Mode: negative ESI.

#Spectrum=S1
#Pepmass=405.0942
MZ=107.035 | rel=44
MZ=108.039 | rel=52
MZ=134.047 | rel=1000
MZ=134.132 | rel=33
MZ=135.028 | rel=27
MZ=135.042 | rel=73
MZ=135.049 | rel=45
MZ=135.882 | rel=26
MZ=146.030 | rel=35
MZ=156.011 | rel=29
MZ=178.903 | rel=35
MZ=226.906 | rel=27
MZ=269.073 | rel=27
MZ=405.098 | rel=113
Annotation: Tentatively S-adenosylhomocysteine, Nc1ncnc2c1ncn2C1OC(CSCCC(N)C(=O)O)C(O)C1O (C14H20N6O5S, [M+Na-2H]-). Class: 5'-deoxyribonucleosides. Another ion of the same compound would help confirm this. Confidence 0.68. Observed at 2.1 min. Energy setting: 15.

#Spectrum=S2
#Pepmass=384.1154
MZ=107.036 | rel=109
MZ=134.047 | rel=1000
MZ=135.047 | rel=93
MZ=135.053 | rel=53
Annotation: Tentatively S-adenosylhomocysteine, Nc1ncnc2c1ncn2C1OC(CSCCC(N)C(=O)O)C(O)C1O (C14H20N6O5S, [M-H]-). Class: 5'-deoxyribonucleosides. What was isolated is the M+1 isotope of that ion. Confidence 0.60. Observed at 2.1 min. Energy setting: 15.

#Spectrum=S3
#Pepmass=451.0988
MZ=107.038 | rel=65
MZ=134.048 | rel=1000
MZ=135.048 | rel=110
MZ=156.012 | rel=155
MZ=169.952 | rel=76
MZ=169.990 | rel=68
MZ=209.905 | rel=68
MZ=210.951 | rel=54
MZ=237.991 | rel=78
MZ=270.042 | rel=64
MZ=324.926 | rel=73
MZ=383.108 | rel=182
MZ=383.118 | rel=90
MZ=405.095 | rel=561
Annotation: Best ion formula, uncertain: C15H20N6NaO7S-. Class: 5'-deoxyribonucleosides. Another ion of the same compound would help confirm this. Confidence 0.90. Observed at 2.1 min. Energy setting: 15.
Peak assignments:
  405.095: C14H18N6NaO5S-
  383.118: C14H19N6O5S-
  169.990: C4H5NNaO3S-
  169.952: C3HNNaO4S-
  135.048: C5H11O2S-
  134.048: C5H4N5-

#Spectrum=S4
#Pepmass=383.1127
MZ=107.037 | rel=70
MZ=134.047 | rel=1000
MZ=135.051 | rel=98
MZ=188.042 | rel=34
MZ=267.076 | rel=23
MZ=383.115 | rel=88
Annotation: Likely S-adenosylhomocysteine, Nc1ncnc2c1ncn2C1OC(CSCCC(N)C(=O)O)C(O)C1O (C14H20N6O5S, [M-H]-). Class: 5'-deoxyribonucleosides. Confidence 0.72. Observed at 2.1 min. Energy setting: 15.
Peak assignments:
  383.115: C14H19N6O5S- precursor
  107.037: C4H3N4-
Chance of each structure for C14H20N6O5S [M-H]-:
  S-adenosylhomocysteine, Nc1ncnc2c1ncn2C1OC(CSCCC(N)C(=O)O)C(O)C1O: 72%
  not listed: 28%

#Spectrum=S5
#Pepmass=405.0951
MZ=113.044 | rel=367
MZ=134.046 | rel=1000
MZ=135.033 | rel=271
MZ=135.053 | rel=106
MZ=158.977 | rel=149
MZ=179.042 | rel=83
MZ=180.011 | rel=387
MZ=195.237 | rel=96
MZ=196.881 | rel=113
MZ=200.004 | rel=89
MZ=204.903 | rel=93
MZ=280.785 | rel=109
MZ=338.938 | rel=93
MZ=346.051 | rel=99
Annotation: Tentatively S-adenosylhomocysteine, Nc1ncnc2c1ncn2C1OC(CSCCC(N)C(=O)O)C(O)C1O (C14H20N6O5S, [M+Na-2H]-). Class: 5'-deoxyribonucleosides. Another ion of the same compound would help confirm this. Confidence 0.68. Observed at 2.1 min. Energy setting: 15.
Peak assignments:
  346.051: C13H13N3NaO5S-
  158.977: C5H3O4S-
  135.033: C7H5NO2-•

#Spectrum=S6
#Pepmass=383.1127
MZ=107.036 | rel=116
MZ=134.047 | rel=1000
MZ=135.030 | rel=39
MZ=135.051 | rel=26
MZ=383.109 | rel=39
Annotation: Likely S-adenosylhomocysteine, Nc1ncnc2c1ncn2C1OC(CSCCC(N)C(=O)O)C(O)C1O (C14H20N6O5S, [M-H]-). Confidence 0.73. Observed at 2.1 min. Energy setting: 15.
Chance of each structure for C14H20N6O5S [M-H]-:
  S-adenosylhomocysteine, Nc1ncnc2c1ncn2C1OC(CSCCC(N)C(=O)O)C(O)C1O: 73%
  not listed: 27%

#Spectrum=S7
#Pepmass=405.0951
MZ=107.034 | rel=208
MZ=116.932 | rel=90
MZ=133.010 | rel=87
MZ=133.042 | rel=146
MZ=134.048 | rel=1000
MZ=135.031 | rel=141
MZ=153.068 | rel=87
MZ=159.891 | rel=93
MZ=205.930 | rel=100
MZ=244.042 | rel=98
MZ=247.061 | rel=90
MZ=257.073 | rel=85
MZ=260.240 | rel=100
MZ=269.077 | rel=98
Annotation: Tentatively S-adenosylhomocysteine, Nc1ncnc2c1ncn2C1OC(CSCCC(N)C(=O)O)C(O)C1O (C14H20N6O5S, [M+Na-2H]-). Another ion of the same compound would help confirm this. Confidence 0.68. Observed at 2.1 min. Energy setting: 15.
Peak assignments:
  269.077: C10H10N6NaO2-
  134.048: C5H4N5-
  133.042: C7H5N2O-
  133.010: C6H6NaS-

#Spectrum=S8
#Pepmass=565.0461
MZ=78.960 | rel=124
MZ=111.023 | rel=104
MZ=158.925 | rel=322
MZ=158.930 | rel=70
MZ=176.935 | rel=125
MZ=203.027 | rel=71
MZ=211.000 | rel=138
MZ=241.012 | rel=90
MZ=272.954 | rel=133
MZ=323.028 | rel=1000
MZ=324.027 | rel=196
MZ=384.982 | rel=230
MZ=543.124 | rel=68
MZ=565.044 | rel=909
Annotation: Tentatively Uridine diphosphate glucose, O=c1nc(O)ccn1C1OC(COP(=O)(O)OP(=O)(O)OC2OC(CO)C(O)C(O)C2O)C(O)C1O or a related isomer (C15H24N2O17P2, [M-H]-). Class: Pyrimidine nucleotides. Confidence 0.66. Observed at 2.2 min. Energy setting: 15.
Peak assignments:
  565.044: C15H23N2O17P2- precursor
  272.954: C4H4NO11P-•
  78.960: O3P-
Chance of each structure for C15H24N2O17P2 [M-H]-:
  Uridine diphosphate glucose, O=c1nc(O)ccn1C1OC(COP(=O)(O)OP(=O)(O)OC2OC(CO)C(O)C(O)C2O)C(O)C1O: 66%
  O=c1ccn(C2OC(COP(=O)(O)OP(=O)(O)OC3OC(C(O)CO)C(O)C3O)C(O)C2O)c(=O)[nH]1: 11%
  O=CC(O)C(O)C(O)C(CO)OP(=O)(OCC1OC(n2ccc(=O)[nH]c2=O)C(O)C1O)OP(=O)(O)O: 9%
  O=c1ccn(C2OC(COP(=O)(O)OP(=O)(O)OCC3(O)OC(CO)C(O)C3O)C(O)C2O)c(=O)[nH]1: 3%
  not listed: 11%

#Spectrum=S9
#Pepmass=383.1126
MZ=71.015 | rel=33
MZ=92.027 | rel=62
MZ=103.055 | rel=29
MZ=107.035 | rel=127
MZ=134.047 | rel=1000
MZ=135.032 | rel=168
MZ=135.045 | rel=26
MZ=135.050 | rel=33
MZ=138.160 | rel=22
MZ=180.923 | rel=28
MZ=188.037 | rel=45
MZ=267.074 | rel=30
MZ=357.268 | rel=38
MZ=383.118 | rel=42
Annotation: Likely S-adenosylhomocysteine, Nc1ncnc2c1ncn2C1OC(CSCCC(N)C(=O)O)C(O)C1O (C14H20N6O5S, [M-H]-). Class: 5'-deoxyribonucleosides. Confidence 0.71. Observed at 2.2 min. Energy setting: 15.
Peak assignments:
  383.118: C14H19N6O5S- precursor
  135.032: C5H3N4O-
  107.035: C3H7O4-
Chance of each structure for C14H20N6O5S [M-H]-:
  S-adenosylhomocysteine, Nc1ncnc2c1ncn2C1OC(CSCCC(N)C(=O)O)C(O)C1O: 71%
  not listed: 29%

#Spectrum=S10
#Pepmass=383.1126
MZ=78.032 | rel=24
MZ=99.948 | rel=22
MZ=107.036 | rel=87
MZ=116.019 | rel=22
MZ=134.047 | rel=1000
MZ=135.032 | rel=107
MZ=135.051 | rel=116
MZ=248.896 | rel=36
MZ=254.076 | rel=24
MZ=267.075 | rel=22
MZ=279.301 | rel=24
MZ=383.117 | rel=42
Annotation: Likely S-adenosylhomocysteine, Nc1ncnc2c1ncn2C1OC(CSCCC(N)C(=O)O)C(O)C1O (C14H20N6O5S, [M-H]-). Class: 5'-deoxyribonucleosides. Confidence 0.71. Observed at 2.2 min. Energy setting: 15.
Peak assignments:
  383.117: C14H19N6O5S- precursor
  135.032: C5H3N4O-
Chance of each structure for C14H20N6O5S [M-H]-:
  S-adenosylhomocysteine, Nc1ncnc2c1ncn2C1OC(CSCCC(N)C(=O)O)C(O)C1O: 71%
  not listed: 29%

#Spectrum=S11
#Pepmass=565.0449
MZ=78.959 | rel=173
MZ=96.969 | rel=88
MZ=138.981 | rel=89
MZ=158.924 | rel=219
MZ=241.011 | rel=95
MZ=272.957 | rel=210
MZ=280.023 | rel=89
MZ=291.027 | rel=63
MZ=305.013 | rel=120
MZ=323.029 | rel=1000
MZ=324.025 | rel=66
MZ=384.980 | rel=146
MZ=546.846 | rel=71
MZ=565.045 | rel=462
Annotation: Likely Uridine diphosphate glucose, O=c1nc(O)ccn1C1OC(COP(=O)(O)OP(=O)(O)OC2OC(CO)C(O)C(O)C2O)C(O)C1O or a close isomer (C15H24N2O17P2, [M-H]-). Class: Pyrimidine nucleotides. Confidence 0.71. Observed at 2.3 min. Energy setting: 15.
Peak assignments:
  565.045: C15H23N2O17P2- precursor
  324.025: C6H16NO10P2-
  280.023: C8H11NO8P-
  138.981: C2H4O5P-
  96.969: H2O4P-
  78.959: O3P-
Chance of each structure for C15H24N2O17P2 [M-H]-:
  Uridine diphosphate glucose, O=c1nc(O)ccn1C1OC(COP(=O)(O)OP(=O)(O)OC2OC(CO)C(O)C(O)C2O)C(O)C1O: 71%
  O=c1ccn(C2OC(COP(=O)(O)OP(=O)(O)OC3OC(C(O)CO)C(O)C3O)C(O)C2O)c(=O)[nH]1: 10%
  O=CC(O)C(O)C(O)C(CO)OP(=O)(OCC1OC(n2ccc(=O)[nH]c2=O)C(O)C1O)OP(=O)(O)O: 6%
  not listed: 13%

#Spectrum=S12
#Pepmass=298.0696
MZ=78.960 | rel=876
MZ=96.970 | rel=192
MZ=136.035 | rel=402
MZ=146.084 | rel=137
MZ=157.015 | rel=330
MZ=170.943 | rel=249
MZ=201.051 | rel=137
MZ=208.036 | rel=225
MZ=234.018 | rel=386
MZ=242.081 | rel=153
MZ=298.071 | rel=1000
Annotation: Best ion formula, uncertain: C9H17NO8P-. Confidence 0.63. Observed at 2.3 min. Energy setting: 15.
Peak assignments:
  298.071: C9H17NO8P- precursor
  242.081: C7H17NO6P-
  234.018: C7H9NO6P-
  157.015: C6H5O5-
  96.970: H2O4P-
  78.960: O3P-
Chance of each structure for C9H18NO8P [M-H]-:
  Phosphopantothenic acid, CC(C)(COP(=O)(O)O)C(O)C(=O)NCCC(=O)O: 46%
  not listed: 54%

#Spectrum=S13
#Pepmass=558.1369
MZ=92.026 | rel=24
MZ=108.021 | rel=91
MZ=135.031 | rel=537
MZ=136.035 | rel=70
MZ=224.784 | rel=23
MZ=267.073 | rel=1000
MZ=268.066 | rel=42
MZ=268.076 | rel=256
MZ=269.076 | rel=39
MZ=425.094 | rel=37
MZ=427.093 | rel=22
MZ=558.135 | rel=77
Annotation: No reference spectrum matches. Candidate ion formulas, none certain: C22H28N3O12S-, score 0.12. Observed at 2.3 min. Energy setting: 15.

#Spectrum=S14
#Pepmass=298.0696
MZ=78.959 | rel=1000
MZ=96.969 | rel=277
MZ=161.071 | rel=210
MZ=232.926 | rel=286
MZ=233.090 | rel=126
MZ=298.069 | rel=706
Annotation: Likely formula C9H18NO8P ([M-H]-, ion C9H17NO8P-). This scan alone may not settle the call. Confidence 0.90. Observed at 2.3 min. Energy setting: 15.
Peak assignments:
  298.069: C9H17NO8P- precursor
  96.969: H2O4P-
  78.959: O3P-
Chance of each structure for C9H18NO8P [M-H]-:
  Phosphopantothenic acid, CC(C)(COP(=O)(O)O)C(O)C(=O)NCCC(=O)O: 27%
  CC(=O)NC1C(O)CC(COP(=O)(O)O)C(O)C1O: 5%
  C=CCC(=O)C(N)C(O)C(OP(=O)(O)O)C(O)CO: 4%
  not listed: 64%

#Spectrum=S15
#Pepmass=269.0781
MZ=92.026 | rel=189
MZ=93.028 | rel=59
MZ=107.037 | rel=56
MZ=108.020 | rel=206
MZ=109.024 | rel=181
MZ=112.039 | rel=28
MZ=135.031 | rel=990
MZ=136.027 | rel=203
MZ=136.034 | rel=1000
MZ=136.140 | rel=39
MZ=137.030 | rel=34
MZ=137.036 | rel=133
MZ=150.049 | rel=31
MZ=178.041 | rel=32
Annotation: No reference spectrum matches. Candidate ion formulas, none certain: C12H17N2OS2-, score 0.15. Observed at 2.3 min. Energy setting: 15.

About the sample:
Mass spectrometer: Waters SYNAPT G2-S
